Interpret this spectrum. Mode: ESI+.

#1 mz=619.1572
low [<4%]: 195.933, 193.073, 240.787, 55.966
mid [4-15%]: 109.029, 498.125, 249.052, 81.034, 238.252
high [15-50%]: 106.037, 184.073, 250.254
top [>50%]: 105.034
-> Tentative composition C34H28NaO10+. Estimated probability 0.65. RT = 1024 s.
Annotated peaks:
  m/z 249.052 C14H10NaO3+
  m/z 184.073 C9H12O4+•
  m/z 109.029 C6H5O2+
  m/z 105.034 C7H5O+
  m/z 81.034 C5H5O+
Candidates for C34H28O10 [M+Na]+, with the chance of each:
  O=C(OCC1OC(O)C(OC(=O)c2ccccc2)C(OC(=O)c2ccccc2)C1OC(=O)c1ccccc1)c1ccccc1 45%
  O=C(OCC1OC(OC(=O)c2ccccc2)C(OC(=O)c2ccccc2)C(OC(=O)c2ccccc2)C1O)c1ccccc1 5%
  other 50%

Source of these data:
Organism or sample type: Caenorhabditis elegans
MS platform: Q Exactive HF
Genotype: wild type (N2)
Method: MS2 acquisition: inc1
Material: spent medium (exo-metabolome)
Study: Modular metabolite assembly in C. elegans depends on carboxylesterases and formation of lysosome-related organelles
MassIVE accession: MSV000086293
